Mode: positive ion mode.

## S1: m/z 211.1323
**faint [0-10%]** 91.0543 [C7H7+] 121.1012 [C9H13+ (C3H6O3 lost)] 138.0907 151.1120 [C10H15O+ (C2H4O2 lost)] 168.0774 194.1272
**moderate [10-50%]** 105.0698 [C8H9+] 107.0855 [C8H11+] 122.0965 134.1045 148.1203 165.1273 [C11H17O+ (CH2O2 lost)] 168.1020 175.1118 [C12H15O+ (2 H2O lost)]
**intense [50-100%]** 124.0757 133.1012 [C10H13+ (C2H6O3 lost)] 147.1168 [C11H15+ (CH2O2 + H2O lost)] 193.1222 [C12H17O2+ (H2O lost)]
Result: Tentatively the lipid FA 12:3;O (C12H18O3, [M+H]+). Elutes at 2.2 min.

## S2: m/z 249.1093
**faint [0-10%]** 67.0545 [C5H7+] 81.0699 [C6H9+] 84.0807 86.0964 93.0698 [C7H9+] 95.0853 [C7H11+] 97.0648 [C6H9O+] 133.1013 [C10H13+] 136.1202 149.1328 159.1168 177.1273 188.0708 196.1409 213.1483
**moderate [10-50%]** 135.1167 [C10H15+] 195.1377
**intense [50-100%]** 249.1095 [C12H18NaO4+ (precursor)]
Result: Ion C12H18NaO4+, likely [M+Na]+ of C12H18O4; structure open. Elutes at 2.2 min.

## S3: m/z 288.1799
**moderate [10-50%]** 70.0655 81.0700 [C6H9+] 95.0855 [C7H11+] 107.0855 [C8H11+] 120.0805 121.1011 [C9H13+] 128.0707 133.1011 [C10H13+] 145.1006 [C11H13+] 147.1163 [C11H15+] 174.0762 [C7H12NO4+] 193.1226 [C12H17O2+ (C2H9NO3 lost)] 233.1537 245.0755 252.1666
**intense [50-100%]** 84.0809 86.0966 251.1638
Result: Ion formula probably C14H26NO5+. Elutes at 2.3 min.

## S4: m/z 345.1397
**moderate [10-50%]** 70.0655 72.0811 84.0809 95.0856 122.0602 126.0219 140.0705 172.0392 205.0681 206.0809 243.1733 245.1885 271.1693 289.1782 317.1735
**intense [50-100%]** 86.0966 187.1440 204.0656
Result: Small ions: 95.0856 C7H11+, 86.0966 C5H12N+, 84.0809 C5H10N+, 72.0811 C4H10N+, 70.0655 C4H8N+. Commonly read as 86.0966 (leucine or isoleucine immonium), 84.0809 (lysine or pipecolate immonium), 70.0655 (proline immonium), though other structures fit. Elutes at 2.1 min.

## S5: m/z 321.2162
**faint [0-10%]** 60.0448 [C2H6NO+] 72.0810 [C4H10N+] 85.0649 [C5H9O+] 116.0707 [C5H10NO2+] 122.0598 [C7H8NO+] 126.0914 [C7H12NO+] 150.0551 [C8H8NO2+] 164.0706 [C9H10NO2+] 182.0809 [C9H12NO3+] 240.1601 [C13H22NO3+ (C5H7N lost)]
**moderate [10-50%]** 70.0655 [C4H8N+] 84.0809 [C5H10N+] 86.0965 [C5H12N+] 120.0808 [C8H10N+] 130.0863 [C6H12NO2+] 136.0754 [C8H10NO+] 150.1278 [C10H16N+]
**intense [50-100%]** 321.2169 [C18H29N2O3+ (precursor)]
Result: Ion C18H29N2O3+, likely [M+H]+ of C18H28N2O3; structure open. Elutes at 2.2 min.

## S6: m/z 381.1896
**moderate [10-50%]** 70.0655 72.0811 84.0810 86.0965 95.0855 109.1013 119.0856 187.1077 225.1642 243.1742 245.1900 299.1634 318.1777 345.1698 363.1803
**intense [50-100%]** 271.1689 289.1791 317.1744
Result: Precursor loses H2O to 363.1803, 2 H2O to 345.1698, CH2O2 + H2O to 317.1744. Small ions: 119.0856 C9H11+, 109.1013 C8H13+, 95.0855 C7H11+, 86.0965 C5H12N+, 84.0810 C5H10N+, 72.0811 C4H10N+, 70.0655 C4H8N+. Commonly read as 86.0965 (leucine or isoleucine immonium), 84.0810 (lysine or pipecolate immonium), 70.0655 (proline immonium), though other structures fit. Elutes at 2.2 min.

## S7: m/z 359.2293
**faint [0-10%]** 129.1022 [C6H13N2O+] 130.0860 [C6H12NO2+] 132.1018 [C6H14NO2+] 155.1178 [C8H15N2O+] 201.1231 [C9H17N2O3+] 201.1421
**moderate [10-50%]** 72.0811 [C4H10N+] 84.0810 [C5H10N+] 116.0706 [C5H10NO2+] 120.0807 [C8H10N+] 183.1128 [C9H15N2O2+] 200.1395 [C9H18N3O2+] 213.1231 [C10H17N2O3+] 217.1336 [C13H17N2O+] 228.1351 [C10H18N3O3+] 245.1282 [C14H17N2O2+]
**intense [50-100%]** 70.0655 [C4H8N+] 86.0965 [C5H12N+]
Result: Tentatively Asn-Leu-Ile, CCC(C)C(NC(=O)C(CC(C)C)NC(=O)C(N)CC(N)=O)C(=O)O or a related isomer (C16H30N4O5, [M+H]+). Likely class: Polypeptides. Elutes at 2.2 min.

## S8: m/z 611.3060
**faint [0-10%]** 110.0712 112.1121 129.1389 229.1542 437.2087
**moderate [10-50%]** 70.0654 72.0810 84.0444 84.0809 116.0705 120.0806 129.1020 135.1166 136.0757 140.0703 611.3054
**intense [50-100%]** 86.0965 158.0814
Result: Small ions: 135.1166 C10H15+, 129.1389 C7H17N2+, 120.0806 C8H10N+, 116.0705 C5H10NO2+, 112.1121 C7H14N+, 86.0965 C5H12N+, 84.0809 C5H10N+, 84.0444 C4H6NO+, 72.0810 C4H10N+, 70.0654 C4H8N+. Commonly read as 120.0806 (phenylalanine immonium), 86.0965 (leucine or isoleucine immonium), 84.0809 (lysine or pipecolate immonium), though other structures fit. Elutes at 2.2 min.

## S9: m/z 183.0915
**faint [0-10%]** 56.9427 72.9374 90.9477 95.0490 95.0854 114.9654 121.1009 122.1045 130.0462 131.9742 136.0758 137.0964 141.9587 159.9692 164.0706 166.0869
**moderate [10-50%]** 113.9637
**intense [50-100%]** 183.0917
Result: Ion formula probably C12H11N2+. The call may need more than this one scan. Elutes at 2.2 min.

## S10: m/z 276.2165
**moderate [10-50%]** 70.0654 [C4H8N+] 81.0700 [C6H9+] 95.0854 [C7H11+] 121.0648 [C8H9O+] 130.0866 [C6H12NO2+] 131.1291 136.0756 [C8H10NO+] 172.1122 229.1339 253.0373 258.1699 258.2062 [C14H28NO3+ (H2O lost)] 271.0478
**intense [50-100%]** 72.0811 [C4H10N+] 84.0808 [C5H10N+] 86.0965 [C5H12N+] 120.0806 [C8H10N+] 240.1588
Result: Ion formula probably C14H30NO4+. This scan alone may not settle the call. Elutes at 2.2 min.

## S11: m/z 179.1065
**faint [0-10%]** 58.0656 105.0698 [C8H9+ (C3H6O2 lost)] 117.0698 [C9H9+ (C2H6O2 lost)] 134.1045
**moderate [10-50%]** 91.0542 [C7H7+ (C4H8O2 lost)] 119.0492 [C8H7O+ (C3H8O lost)] 120.0888 133.1011 [C10H13+ (CH2O2 lost)] 137.0960 [C9H13O+ (C2H2O lost)] 161.0961 [C11H13O+ (H2O lost)] 179.1066 [C11H15O2+ (precursor)]
**intense [50-100%]** 119.0855 [C9H11+ (C2H4O2 lost)]
Result: Ion C11H15O2+, likely [M+H]+ of C11H14O2; structure open. Elutes at 2.3 min.

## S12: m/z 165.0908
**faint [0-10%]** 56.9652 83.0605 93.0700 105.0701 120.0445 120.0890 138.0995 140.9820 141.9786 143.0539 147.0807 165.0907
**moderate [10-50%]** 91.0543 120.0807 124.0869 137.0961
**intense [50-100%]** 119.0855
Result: Precursor loses CO to 137.0961, CH2O2 to 119.0855. Small ions: 120.0807 C8H10N+, 119.0855 C9H11+, 91.0543 C7H7+. Commonly read as 120.0807 (phenylalanine immonium), 91.0543 (benzyl or tropylium), though other structures fit. Elutes at 2.3 min.

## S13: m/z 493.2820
**faint [0-10%]** 116.0708 [C5H10NO2+] 120.0572 [C8H8O+•] 214.1909 [C11H24N3O+]
**moderate [10-50%]** 70.0654 [C4H8N+] 72.0811 [C4H10N+] 84.0809 [C5H10N+] 86.0965 [C5H12N+] 98.0964 [C6H12N+] 100.0756 [C5H10NO+] 112.1122 [C7H14N+] 119.0492 [C8H7O+] 129.1383 [C7H17N2+] 155.1180 [C8H15N2O+] 229.2028 [C11H25N4O+] 251.0700 [C16H11O3+] 464.2556 [C27H34N3O4+ (CH3N lost)]
**intense [50-100%]** 265.0857 [C17H13O3+] 493.2812 [C28H37N4O4+ (precursor)]
Result: Tentatively O=C1C2c3cc(ccc3OC2c2ccc(O)cc2)C2CC(O)=NCCCN1CCCCNCCCN2 or a related isomer (C28H36N4O4, [M+H]+). Elutes at 2.1 min.
Chance of each structure for C28H36N4O4 [M+H]+: 0.35 O=C1C2c3cc(ccc3OC2c2ccc(O)cc2)C2CC(O)=NCCCN1CCCCNCCCN2 | 0.12 O=C1CC2NCCCNCCCCN(CCCN1)C(=O)C=Cc1ccc(O)c(c1)Oc1ccc2cc1 | 0.11 O=C1CC2NCCCNCCCCN(CCCN1)C(=O)C1c3c(cccc32)OC1c1ccc(O)cc1 | 0.06 O=C1CC2NCCCCNCCCN(CCCN1)C(=O)C1c3cc2ccc3OC1c1ccc(O)cc1 | 0.36 none of these

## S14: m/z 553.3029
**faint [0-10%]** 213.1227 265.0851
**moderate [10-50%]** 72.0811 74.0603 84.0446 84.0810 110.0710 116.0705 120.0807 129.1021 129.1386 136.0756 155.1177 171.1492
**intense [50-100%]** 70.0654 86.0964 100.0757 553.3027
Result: Small ions: 129.1386 C7H17N2+, 120.0807 C8H10N+, 116.0705 C5H10NO2+, 110.0710 C5H8N3+, 86.0964 C5H12N+, 84.0810 C5H10N+, 84.0446 C4H6NO+, 74.0603 C3H8NO+, 72.0811 C4H10N+, 70.0654 C4H8N+. Commonly read as 120.0807 (phenylalanine immonium), 86.0964 (leucine or isoleucine immonium), 84.0810 (lysine or pipecolate immonium), though other structures fit. Ranked ion formulas (unconfirmed): C30H41N4O6+, score 0.10. Elutes at 2.2 min.

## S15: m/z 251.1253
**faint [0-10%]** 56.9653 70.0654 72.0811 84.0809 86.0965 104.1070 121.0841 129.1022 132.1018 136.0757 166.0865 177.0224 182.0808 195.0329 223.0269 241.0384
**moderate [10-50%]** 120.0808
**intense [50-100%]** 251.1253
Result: Small ions: 120.0808 C8H10N+, 104.1070 C5H14NO+, 86.0965 C5H12N+, 84.0809 C5H10N+, 72.0811 C4H10N+, 70.0654 C4H8N+. Commonly read as 120.0808 (phenylalanine immonium), 104.1070 (choline), 86.0965 (leucine or isoleucine immonium), though other structures fit. Elutes at 2.2 min.

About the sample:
Source: Mus musculus
Mass spectrometer: Q Exactive
Study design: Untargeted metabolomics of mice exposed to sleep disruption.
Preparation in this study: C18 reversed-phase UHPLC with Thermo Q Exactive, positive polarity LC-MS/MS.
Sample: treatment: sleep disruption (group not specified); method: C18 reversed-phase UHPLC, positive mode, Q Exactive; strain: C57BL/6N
Title: ONR MouseStudy
